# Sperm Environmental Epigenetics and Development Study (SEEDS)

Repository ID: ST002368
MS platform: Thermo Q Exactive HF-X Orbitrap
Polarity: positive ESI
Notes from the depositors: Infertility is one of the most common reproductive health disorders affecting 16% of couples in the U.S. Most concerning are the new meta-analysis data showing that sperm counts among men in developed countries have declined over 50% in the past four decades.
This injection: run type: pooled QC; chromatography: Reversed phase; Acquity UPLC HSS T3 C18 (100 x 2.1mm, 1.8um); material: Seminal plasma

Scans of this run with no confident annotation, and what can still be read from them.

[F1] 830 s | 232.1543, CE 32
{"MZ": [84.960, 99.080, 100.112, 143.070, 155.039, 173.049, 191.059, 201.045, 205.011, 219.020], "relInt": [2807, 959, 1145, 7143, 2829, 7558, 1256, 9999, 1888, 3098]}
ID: Precursor loses C5H8O4 to 100.112. Low-mass fragments fit 143.070 C7H11O3+, 100.112 C6H14N+.

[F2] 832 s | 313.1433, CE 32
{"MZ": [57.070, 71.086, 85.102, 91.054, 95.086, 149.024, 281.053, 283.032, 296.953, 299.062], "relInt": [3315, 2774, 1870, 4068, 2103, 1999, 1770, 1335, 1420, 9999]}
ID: Low-mass fragments fit 95.086 C7H11+, 91.054 C7H7+, 85.102 C6H13+, 71.086 C5H11+, 57.070 C4H9+. Commonly read as 91.054 (benzyl or tropylium), though other structures fit. The spectrum may be mixed.

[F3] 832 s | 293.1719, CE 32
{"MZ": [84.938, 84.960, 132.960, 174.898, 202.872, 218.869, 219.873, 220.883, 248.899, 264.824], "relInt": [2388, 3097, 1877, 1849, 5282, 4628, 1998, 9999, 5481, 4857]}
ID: Reads as inorganic or metal-containing ion. The spectrum may be mixed.

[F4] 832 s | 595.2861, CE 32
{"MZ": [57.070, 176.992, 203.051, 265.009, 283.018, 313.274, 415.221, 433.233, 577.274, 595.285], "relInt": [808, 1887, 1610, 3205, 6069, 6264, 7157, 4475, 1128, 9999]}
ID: Probably LPI 16:0, C25H49O12P, as [M+Na]+.
Annotated peaks: 595.285 = C25H49NaO12P+ (precursor) | 577.274 = C25H47NaO11P+ (H2O lost) | 433.233 = C19H39NaO7P+ | 415.221 = C19H37NaO6P+ | 313.274 = C19H37O3+ | 283.018 = C6H13NaO9P+ | 265.009 = C6H11NaO8P+ | 176.992 = C3H7NaO5P+ | 57.070 = C4H9+

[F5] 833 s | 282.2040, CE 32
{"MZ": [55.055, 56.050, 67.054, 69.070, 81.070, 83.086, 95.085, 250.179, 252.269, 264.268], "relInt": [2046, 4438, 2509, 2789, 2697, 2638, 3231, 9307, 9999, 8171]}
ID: Precursor loses CH4O to 250.179. Low-mass fragments fit 83.086 C6H11+, 81.070 C6H9+, 69.070 C5H9+, 67.054 C5H7+, 56.050 C3H6N+, 55.055 C4H7+. The spectrum may be mixed.

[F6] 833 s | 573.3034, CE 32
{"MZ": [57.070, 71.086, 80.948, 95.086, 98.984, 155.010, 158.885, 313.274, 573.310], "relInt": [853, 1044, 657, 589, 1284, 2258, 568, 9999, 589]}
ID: Probably LPI 16:0, C25H49O12P, as [M+H]+.
Annotated peaks: 573.310 = C25H50O12P+ (precursor) | 313.274 = C19H37O3+ | 155.010 = C3H8O5P+ | 98.984 = H4O4P+ | 95.086 = C7H11+ | 71.086 = C5H11+ | 57.070 = C4H9+

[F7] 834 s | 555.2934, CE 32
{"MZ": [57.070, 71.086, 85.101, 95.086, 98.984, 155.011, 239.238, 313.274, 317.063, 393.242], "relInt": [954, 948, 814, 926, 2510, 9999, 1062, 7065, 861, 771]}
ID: Probably LPI 16:0, C25H49O12P, as [M+H-H2O]+.
Annotated peaks: 393.242 = C19H38O6P+ | 317.063 = C9H18O10P+ | 313.274 = C19H37O3+ | 239.238 = C16H31O+ | 155.011 = C3H8O5P+ | 98.984 = H4O4P+ | 95.086 = C7H11+ | 85.101 = C6H13+ | 71.086 = C5H11+ | 57.070 = C4H9+

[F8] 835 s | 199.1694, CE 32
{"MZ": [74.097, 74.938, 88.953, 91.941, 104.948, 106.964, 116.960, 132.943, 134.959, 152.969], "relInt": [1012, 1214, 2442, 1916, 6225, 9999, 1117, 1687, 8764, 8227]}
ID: Tentative composition C12H23O2+. The call may need more than this one scan. Much of the strong signal is not assigned to this ion. The spectrum may be mixed.

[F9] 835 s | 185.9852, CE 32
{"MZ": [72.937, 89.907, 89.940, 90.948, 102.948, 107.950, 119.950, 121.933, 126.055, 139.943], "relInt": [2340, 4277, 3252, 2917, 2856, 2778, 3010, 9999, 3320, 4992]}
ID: Reads as inorganic or metal-containing ion. The spectrum may be mixed.

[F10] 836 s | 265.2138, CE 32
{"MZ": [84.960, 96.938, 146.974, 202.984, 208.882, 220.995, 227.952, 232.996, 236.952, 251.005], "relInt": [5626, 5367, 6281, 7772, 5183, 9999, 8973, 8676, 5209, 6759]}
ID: Unknown. The spectrum may be mixed.

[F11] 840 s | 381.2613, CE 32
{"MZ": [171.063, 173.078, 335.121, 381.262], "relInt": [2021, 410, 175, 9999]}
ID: Likely formula C20H38O5 ([M+Na]+, ion C20H38NaO5+). A better scan would help confirm this.
Annotated peaks: 381.262 = C20H38NaO5+ (precursor) | 173.078 = C6H14NaO4+ | 171.063 = C6H12NaO4+

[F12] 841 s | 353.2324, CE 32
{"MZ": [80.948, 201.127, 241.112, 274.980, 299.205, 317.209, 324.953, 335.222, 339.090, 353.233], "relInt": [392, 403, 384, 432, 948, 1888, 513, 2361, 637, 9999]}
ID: Composition C20H33O5+; not identified further. A better scan would help confirm this.

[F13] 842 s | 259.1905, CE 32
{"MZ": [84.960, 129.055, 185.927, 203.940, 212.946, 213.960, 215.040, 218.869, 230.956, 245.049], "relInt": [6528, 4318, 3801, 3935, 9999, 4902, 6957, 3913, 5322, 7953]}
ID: Likely formula C14H26O4 ([M+H]+, ion C14H27O4+). Much of the strong signal is not assigned to this ion. The spectrum may be mixed.

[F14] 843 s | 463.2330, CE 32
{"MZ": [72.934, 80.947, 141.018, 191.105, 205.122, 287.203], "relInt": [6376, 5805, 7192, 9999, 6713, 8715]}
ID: Composition C25H35O8+; not identified further. A better scan would help confirm this.

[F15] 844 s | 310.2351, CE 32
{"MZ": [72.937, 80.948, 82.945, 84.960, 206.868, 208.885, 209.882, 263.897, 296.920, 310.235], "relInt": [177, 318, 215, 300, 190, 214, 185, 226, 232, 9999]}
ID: Composition C16H33NNaO3+; not identified further. This ion alone may not settle the call.

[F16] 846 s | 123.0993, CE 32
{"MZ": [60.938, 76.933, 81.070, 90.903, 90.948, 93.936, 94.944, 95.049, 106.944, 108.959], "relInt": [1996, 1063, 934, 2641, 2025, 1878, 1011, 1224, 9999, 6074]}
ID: No confident match or formula. The spectrum may be mixed.

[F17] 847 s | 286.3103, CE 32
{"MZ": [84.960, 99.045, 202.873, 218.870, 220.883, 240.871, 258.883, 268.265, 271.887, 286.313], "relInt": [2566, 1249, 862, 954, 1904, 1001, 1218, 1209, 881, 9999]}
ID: Unassigned.

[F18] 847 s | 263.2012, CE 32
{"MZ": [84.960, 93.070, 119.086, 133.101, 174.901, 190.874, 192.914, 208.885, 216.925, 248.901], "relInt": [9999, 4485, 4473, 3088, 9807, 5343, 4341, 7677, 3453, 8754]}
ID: Low-mass fragments fit 133.101 C10H13+, 119.086 C9H11+, 93.070 C7H9+. The spectrum may be mixed.

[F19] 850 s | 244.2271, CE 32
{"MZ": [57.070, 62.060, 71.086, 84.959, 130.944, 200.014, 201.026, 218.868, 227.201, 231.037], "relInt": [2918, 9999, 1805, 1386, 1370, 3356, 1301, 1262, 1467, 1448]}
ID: Likely formula C14H29NO2 ([M+H]+, ion C14H30NO2+). The spectrum may be mixed.
Annotated peaks: 227.201 = C14H27O2+ (NH3 lost) | 71.086 = C5H11+ | 62.060 = C2H8NO+ | 57.070 = C4H9+
Structure candidates for C14H29NO2 [M+H]+, most likely first: N-lauroylethanolamine, CCCCCCCCCCCC(=O)NCCO 0.10 | something else 0.90

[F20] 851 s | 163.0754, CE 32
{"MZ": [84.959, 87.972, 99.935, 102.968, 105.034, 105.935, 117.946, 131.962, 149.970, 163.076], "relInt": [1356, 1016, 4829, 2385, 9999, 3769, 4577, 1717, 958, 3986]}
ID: Composition C10H11O2+; not identified further. Possibly formed in the source. Much of the strong signal is not assigned to this ion. The spectrum may be mixed.

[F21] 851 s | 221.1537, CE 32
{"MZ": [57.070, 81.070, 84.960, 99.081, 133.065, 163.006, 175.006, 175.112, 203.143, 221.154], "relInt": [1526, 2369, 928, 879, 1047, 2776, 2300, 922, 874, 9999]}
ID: Likely formula C14H20O2 ([M+H]+, ion C14H21O2+).
Annotated peaks: 221.154 = C14H21O2+ (precursor) | 203.143 = C14H19O+ (H2O lost) | 175.112 = C12H15O+ (C2H6O lost) | 133.065 = C9H9O+ (C5H12O lost) | 99.081 = C6H11O+ | 81.070 = C6H9+ | 57.070 = C4H9+

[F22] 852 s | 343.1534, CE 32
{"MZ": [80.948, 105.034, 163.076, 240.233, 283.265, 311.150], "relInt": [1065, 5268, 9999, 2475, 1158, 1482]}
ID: [M+H]+ of C20H22O5; best candidate, uncertain: Di(propylene glycol) dibenzoate, CC(COCC(C)OC(=O)c1ccccc1)OC(=O)c1ccccc1. Class: Benzene and substituted derivatives.
Annotated peaks: 163.076 = C10H11O2+ | 105.034 = C7H5O+
Structure candidates for C20H22O5 [M+H]+, most likely first: Di(propylene glycol) dibenzoate, CC(COCC(C)OC(=O)c1ccccc1)OC(=O)c1ccccc1 0.58 | 2-(2-benzoyloxypropoxy)propyl benzoate, CC(COC(=O)c1ccccc1)OCC(C)OC(=O)c1ccccc1 0.11 | 3-(3-benzoyloxypropoxy)propyl benzoate, O=C(OCCCOCCCOC(=O)c1ccccc1)c1ccccc1 0.10 | 2-(1-benzoyloxypropan-2-yloxy)propyl benzoate, CC(COC(=O)c1ccccc1)OC(C)COC(=O)c1ccccc1 0.09 | something else 0.12

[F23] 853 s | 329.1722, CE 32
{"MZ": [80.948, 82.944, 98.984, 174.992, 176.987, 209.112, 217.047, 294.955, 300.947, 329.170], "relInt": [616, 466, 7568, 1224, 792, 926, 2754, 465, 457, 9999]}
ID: Tentative formulas, best first: C13H30O7P+, score 0.33.

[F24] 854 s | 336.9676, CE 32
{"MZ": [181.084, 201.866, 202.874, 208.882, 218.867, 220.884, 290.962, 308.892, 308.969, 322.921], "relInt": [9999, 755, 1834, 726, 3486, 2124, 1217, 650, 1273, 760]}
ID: Reads as inorganic or metal-containing ion. The spectrum may be mixed.

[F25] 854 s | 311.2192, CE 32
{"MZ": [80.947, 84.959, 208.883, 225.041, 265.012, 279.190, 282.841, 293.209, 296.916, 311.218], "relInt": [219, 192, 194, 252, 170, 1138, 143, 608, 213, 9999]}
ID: Precursor loses H2O to 293.209.

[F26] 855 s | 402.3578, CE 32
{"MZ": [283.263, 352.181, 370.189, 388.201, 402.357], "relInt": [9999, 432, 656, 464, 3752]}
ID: Composition C23H48NO4+; not identified further. A better scan would help confirm this.
Annotated peaks: 402.357 = C23H48NO4+ (precursor) | 283.263 = C18H35O2+
Structure candidates, most likely first: 2-hexadecanoyloxyethyl-bis(2-hydroxyethyl)-methylazanium, CCCCCCCCCCCCCCCC(=O)OCC[N+](C)(CCO)CCO as [M]+ 0.36 | 2-(2-prop-2-enoxyethoxy)ethyl hexadecanoate, C=CCOCCOCCOC(=O)CCCCCCCCCCCCCCC as [M+NH4]+ 0.04 | 2-[2-[2-(methylamino)ethoxy]ethoxy]ethyl hexadecanoate, CCCCCCCCCCCCCCCC(=O)OCCOCCOCCNC as [M+H]+ 0.04 | something else 0.56

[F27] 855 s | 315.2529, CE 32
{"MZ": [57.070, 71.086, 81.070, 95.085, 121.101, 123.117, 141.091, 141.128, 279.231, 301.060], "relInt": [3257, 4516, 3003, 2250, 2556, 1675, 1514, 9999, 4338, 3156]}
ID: Likely formula C18H34O4 ([M+H]+, ion C18H35O4+).
Annotated peaks: 141.128 = C9H17O+ | 141.091 = C8H13O2+ | 123.117 = C9H15+ | 121.101 = C9H13+ | 95.085 = C7H11+ | 81.070 = C6H9+ | 71.086 = C5H11+ | 57.070 = C4H9+
Structure candidates for C18H34O4 [M+H]+, most likely first: 8-hydroxy-8-(3-octyloxiran-2-yl)octanoic acid, CCCCCCCCC1OC1C(O)CCCCCCC(=O)O 0.24 | something else 0.76

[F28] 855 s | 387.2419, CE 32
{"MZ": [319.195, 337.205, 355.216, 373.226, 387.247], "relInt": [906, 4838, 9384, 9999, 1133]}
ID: Precursor loses CH4O to 355.216. Tentative formulas, best first: C22H37NaO2P+, score 0.09.

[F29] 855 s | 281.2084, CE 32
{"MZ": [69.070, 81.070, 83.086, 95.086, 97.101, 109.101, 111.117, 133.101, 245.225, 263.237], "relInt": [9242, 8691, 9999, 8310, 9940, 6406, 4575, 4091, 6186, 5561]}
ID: Tentative composition C17H29O3+. The spectrum may be mixed.
Annotated peaks: 133.101 = C10H13+ | 111.117 = C8H15+ | 109.101 = C8H13+ | 97.101 = C7H13+ | 95.086 = C7H11+ | 83.086 = C6H11+ | 81.070 = C6H9+ | 69.070 = C5H9+

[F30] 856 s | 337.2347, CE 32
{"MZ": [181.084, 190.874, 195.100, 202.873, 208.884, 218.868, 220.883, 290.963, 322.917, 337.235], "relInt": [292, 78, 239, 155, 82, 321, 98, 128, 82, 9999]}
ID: Composition C18H34NaO4+; not identified further. This ion alone may not settle the call.

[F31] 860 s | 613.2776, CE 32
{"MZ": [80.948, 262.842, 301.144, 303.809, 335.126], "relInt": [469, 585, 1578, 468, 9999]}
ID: Tentative formulas, best first: C30H46O11P+, score 0.29; C35H42NaO8+, score 0.14.

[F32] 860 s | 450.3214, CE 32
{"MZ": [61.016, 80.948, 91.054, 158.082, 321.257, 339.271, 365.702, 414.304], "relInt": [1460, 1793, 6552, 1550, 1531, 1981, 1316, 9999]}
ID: Composition C26H44NO5+; not identified further.

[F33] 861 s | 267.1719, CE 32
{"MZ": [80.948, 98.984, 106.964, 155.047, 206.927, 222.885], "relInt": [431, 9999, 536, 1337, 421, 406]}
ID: [M+H]+ of C12H27O4P, probably Tributyl phosphate, CCCCOP(=O)(OCCCC)OCCCC. Class: Organic phosphoric acids and derivatives.
Annotated peaks: 155.047 = C4H12O4P+ | 98.984 = H4O4P+
Structure candidates for C12H27O4P [M+H]+, most likely first: Tributyl phosphate, CCCCOP(=O)(OCCCC)OCCCC 0.88 | something else 0.12

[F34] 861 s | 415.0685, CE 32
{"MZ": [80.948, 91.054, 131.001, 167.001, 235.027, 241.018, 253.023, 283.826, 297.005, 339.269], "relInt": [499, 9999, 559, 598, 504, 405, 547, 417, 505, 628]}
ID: Low-mass fragments fit 91.054 C7H7+. Commonly read as 91.054 (benzyl or tropylium), though other structures fit. Tentative formulas, best first: C12H20ClN4O8S+, score 0.24; C16H16N4NaO6S+, score 0.09.
